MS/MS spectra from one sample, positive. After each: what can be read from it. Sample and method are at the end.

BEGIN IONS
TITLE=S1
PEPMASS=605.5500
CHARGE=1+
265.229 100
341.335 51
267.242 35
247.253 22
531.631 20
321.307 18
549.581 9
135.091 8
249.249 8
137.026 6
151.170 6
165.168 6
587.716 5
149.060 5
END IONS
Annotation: Tentative composition C39H73O4+. This scan alone may not settle the call. Some main peaks are unassigned, so the spectrum may be mixed. tR 53.2 min.

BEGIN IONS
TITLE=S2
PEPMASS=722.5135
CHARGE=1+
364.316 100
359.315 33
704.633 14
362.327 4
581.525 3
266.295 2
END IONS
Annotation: Ion formula C41H73NO7P+; adduct and structure open. This scan alone may not settle the call. tR 53.5 min.

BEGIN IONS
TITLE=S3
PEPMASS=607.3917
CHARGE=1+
95.085 100 C7H11+
109.101 64 C8H13+
97.101 54 C7H13+
121.101 43 C9H13+
123.117 35 C9H15+
135.117 34 C10H15+
111.117 30 C8H15+
265.253 23 C18H33O+
96.089 21
266.257 21
149.133 19 C11H17+
110.105 17
136.120 15
122.105 15
END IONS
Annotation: Ion C38H56O4P+, likely [M+H]+ of C38H55O4P; structure open. This scan alone may not settle the call. tR 54.1 min.
Possible structures for C38H55O4P [M+H]+ (probability): CC(C)(C)c1ccc(OP(=O)(Oc2ccc(C(C)(C)C)cc2C(C)(C)C)Oc2ccc(C(C)(C)C)cc2C(C)(C)C)cc1 (in silico): 13%; (2-tert-butylphenyl) bis(2,4-ditert-butylphenyl) phosphate, CC(C)(C)c1ccc(OP(=O)(Oc2ccccc2C(C)(C)C)Oc2ccc(C(C)(C)C)cc2C(C)(C)C)c(C(C)(C)C)c1: 3%; not listed: 84%

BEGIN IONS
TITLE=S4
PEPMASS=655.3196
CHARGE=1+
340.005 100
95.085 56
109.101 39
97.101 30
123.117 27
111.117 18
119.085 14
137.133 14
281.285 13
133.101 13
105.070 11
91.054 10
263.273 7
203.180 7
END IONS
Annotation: Low-mass fragments fit 137.133 C10H17+, 133.101 C10H13+, 123.117 C9H15+, 119.085 C9H11+, 111.117 C8H15+, 109.101 C8H13+, 105.070 C8H9+, 97.101 C7H13+, 95.085 C7H11+, 91.054 C7H7+. Formula: undetermined. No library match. tR 54.8 min.

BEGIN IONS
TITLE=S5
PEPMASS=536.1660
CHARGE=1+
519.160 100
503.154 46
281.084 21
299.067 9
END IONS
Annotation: Reads as siloxane background ion. This scan alone may not settle the call. tR 55.3 min.

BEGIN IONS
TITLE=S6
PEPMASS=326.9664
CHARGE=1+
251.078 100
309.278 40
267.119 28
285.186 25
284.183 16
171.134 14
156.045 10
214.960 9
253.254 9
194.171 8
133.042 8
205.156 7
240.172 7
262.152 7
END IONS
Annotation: Reads as inorganic or metal-containing ion. This scan alone may not settle the call. tR 55.4 min.

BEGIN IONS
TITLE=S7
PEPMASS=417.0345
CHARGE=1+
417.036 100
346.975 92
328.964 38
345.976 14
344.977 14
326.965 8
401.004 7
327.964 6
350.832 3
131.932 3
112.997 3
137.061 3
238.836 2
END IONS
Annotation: Reads as inorganic or metal-containing ion. tR 55.4 min.

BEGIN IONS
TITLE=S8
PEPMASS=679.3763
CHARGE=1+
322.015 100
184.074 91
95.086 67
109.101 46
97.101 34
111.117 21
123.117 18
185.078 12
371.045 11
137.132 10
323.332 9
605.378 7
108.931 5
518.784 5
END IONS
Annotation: Low-mass fragments fit 137.132 C10H17+, 123.117 C9H15+, 111.117 C8H15+, 109.101 C8H13+, 97.101 C7H13+, 95.086 C7H11+. Formula: undetermined. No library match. tR 55.4 min.

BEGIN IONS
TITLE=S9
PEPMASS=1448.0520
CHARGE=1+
361.275 100 C23H37O3+
184.074 95 C5H15NO4P+
364.261 35 C18H39NO4P+
266.284 15 C18H36N+
203.180 15 C15H23+
279.269 13 C19H35O+
121.102 11 C9H13+
95.085 11 C7H11+
119.086 10 C9H11+
269.227 8
133.102 7 C10H13+
583.512 7
131.085 7 C10H11+
93.070 7 C7H9+
END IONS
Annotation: Tentatively the lipid PE O-36:5 (C41H74NO7P, [2M+H]+). This ion alone may not settle the call. tR 55.8 min.

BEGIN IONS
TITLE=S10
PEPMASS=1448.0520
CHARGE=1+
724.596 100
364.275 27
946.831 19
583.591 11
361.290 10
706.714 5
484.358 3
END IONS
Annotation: Tentative composition C82H149N2O14P2+. This ion alone may not settle the call. Some main peaks are unassigned, so the spectrum may be mixed. tR 55.8 min.

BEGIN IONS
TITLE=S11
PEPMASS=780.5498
184.074 100
597.486 54
639.536 31
721.479 31 C39H71NaO8P+ (loss of C3H9N)
146.982 27 C2H5NaO4P+
780.551 18 precursor
575.505 15 C37H67O4+
353.306 8 C22H41O3+
END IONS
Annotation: Tentative composition C42H80NNaO8P+. Likely class: Glycerophospholipids. tR 56.0 min.

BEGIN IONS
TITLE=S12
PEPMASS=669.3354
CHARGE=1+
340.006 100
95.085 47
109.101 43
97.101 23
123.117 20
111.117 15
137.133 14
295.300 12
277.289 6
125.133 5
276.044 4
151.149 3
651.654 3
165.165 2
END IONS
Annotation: Low-mass fragments fit 137.133 C10H17+, 125.133 C9H17+, 123.117 C9H15+, 111.117 C8H15+, 109.101 C8H13+, 97.101 C7H13+, 95.085 C7H11+. Formula: undetermined. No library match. tR 56.3 min.

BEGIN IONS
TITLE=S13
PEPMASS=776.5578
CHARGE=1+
390.336 100 C25H44NO2+
387.402 39
758.681 13
635.688 10
591.679 6
184.059 3
391.310 2
388.348 2
END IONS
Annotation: Ion formula C45H79NO7P+; adduct and structure open. Likely class: Glycerophospholipids. This scan alone may not settle the call. tR 56.3 min.

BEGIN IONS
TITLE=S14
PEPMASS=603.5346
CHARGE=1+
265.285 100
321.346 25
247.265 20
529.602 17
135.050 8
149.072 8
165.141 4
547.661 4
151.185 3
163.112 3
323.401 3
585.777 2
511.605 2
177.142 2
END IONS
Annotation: Tentative composition C39H71O4+. This scan alone may not settle the call. Some main peaks are unassigned, so the spectrum may be mixed. tR 56.9 min.

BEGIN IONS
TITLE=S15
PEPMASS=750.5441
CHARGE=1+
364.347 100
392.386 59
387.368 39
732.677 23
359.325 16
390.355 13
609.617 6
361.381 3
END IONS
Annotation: Tentative composition C43H77NO7P+. This scan alone may not settle the call. Some main peaks are unassigned, so the spectrum may be mixed. tR 57.2 min.

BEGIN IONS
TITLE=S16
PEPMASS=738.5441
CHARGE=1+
378.335 100 C24H44NO2+
361.329 27
720.684 14
184.032 4
280.301 2
END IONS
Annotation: Ion formula C42H77NO7P+; adduct and structure open. Likely class: Glycerophospholipids. This scan alone may not settle the call. tR 57.2 min.

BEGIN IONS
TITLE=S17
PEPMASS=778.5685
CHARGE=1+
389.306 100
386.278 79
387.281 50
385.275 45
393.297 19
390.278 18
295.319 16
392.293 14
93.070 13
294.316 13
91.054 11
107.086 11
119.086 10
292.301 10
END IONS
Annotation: Low-mass fragments fit 119.086 C9H11+, 107.086 C8H11+, 93.070 C7H9+, 91.054 C7H7+. Formula: undetermined. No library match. tR 58.1 min.

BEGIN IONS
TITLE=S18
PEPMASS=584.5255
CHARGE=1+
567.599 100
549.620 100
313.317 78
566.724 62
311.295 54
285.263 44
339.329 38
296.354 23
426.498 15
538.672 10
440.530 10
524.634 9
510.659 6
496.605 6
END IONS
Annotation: Tentative composition C35H70NO5+. Some main peaks are unassigned, so the spectrum may be mixed. tR 58.5 min.

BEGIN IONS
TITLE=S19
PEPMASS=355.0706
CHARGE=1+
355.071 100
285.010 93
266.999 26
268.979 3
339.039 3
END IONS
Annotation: Reads as siloxane background ion. tR 58.5 min.

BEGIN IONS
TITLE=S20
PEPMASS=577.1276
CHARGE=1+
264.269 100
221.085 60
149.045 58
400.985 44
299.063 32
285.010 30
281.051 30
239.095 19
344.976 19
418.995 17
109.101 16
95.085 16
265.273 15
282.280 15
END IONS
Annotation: Low-mass fragments fit 109.101 C8H13+, 95.085 C7H11+. Formula: undetermined. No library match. tR 58.6 min.

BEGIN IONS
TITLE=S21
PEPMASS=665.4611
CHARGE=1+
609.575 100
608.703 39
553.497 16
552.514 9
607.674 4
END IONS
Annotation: Tentative composition C42H64O4P+. What was isolated is the M+2 isotope of that ion. tR 58.6 min.

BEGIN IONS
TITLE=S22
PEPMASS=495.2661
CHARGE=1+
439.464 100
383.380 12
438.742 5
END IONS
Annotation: Ion formula C30H40O4P+; adduct and structure open. This scan alone may not settle the call. Some main peaks are unassigned, so the spectrum may be mixed. tR 58.7 min.

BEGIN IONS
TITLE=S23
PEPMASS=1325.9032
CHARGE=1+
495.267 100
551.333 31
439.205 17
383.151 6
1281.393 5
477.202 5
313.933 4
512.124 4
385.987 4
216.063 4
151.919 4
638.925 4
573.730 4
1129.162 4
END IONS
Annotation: [2M+H]+ of C42H63O4P, probably Tris(2,4-di-tert-butylphenyl)phosphate, CC(C)(C)c1ccc(OP(=O)(Oc2ccc(C(C)(C)C)cc2C(C)(C)C)Oc2ccc(C(C)(C)C)cc2C(C)(C)C)c(C(C)(C)C)c1. This ion alone may not settle the call. tR 58.7 min.

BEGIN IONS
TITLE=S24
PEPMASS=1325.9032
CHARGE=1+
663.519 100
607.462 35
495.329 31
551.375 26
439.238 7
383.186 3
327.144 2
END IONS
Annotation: Ion formula C84H127O8P2+; adduct and structure open. This ion alone may not settle the call. Some main peaks are unassigned, so the spectrum may be mixed. tR 58.7 min.

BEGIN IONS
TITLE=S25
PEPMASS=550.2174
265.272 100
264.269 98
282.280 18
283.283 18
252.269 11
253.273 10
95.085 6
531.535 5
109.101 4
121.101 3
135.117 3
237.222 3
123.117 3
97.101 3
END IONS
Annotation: Reads as siloxane background ion. This scan alone may not settle the call. tR 58.8 min.

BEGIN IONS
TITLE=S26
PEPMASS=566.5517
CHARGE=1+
310.311 100 C20H40NO+
296.331 87 C20H42N+
548.577 53
264.270 32
311.315 17
300.328 16
297.335 13
549.588 12
338.342 10 C22H44NO+
296.295 8 C19H38NO+
495.227 6
548.177 6
240.265 6
177.833 6
END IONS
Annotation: Probably Cer 36:1;O2, C36H71NO3, as [M+H]+. This scan alone may not settle the call. tR 58.9 min.

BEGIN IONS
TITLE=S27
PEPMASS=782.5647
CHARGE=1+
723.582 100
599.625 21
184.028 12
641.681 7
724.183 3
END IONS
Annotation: Ion formula C42H82NNaO8P+; adduct and structure open. This scan alone may not settle the call. tR 59.0 min.

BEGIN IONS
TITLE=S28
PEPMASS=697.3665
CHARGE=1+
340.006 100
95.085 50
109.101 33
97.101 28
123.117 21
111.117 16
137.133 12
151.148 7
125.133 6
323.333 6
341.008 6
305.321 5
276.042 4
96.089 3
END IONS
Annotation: Low-mass fragments fit 151.148 C11H19+, 137.133 C10H17+, 125.133 C9H17+, 123.117 C9H15+, 111.117 C8H15+, 109.101 C8H13+, 97.101 C7H13+, 95.085 C7H11+. Formula: undetermined. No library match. tR 59.1 min.

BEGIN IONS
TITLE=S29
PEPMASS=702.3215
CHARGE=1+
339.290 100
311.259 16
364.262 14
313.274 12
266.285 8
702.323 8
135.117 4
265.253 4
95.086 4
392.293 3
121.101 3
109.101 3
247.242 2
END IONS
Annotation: Ranked ion formulas (unconfirmed): C29H52NO18+, score 0.10. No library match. tR 59.2 min.

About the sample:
Species: Homo sapiens
Mass spectrometer: LTQ Orbitrap Velos
Method: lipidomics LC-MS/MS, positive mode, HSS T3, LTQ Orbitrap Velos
Treatment: icMERS-CoV infection
Material: primary lung fibroblasts
Time: 48 h
Dataset: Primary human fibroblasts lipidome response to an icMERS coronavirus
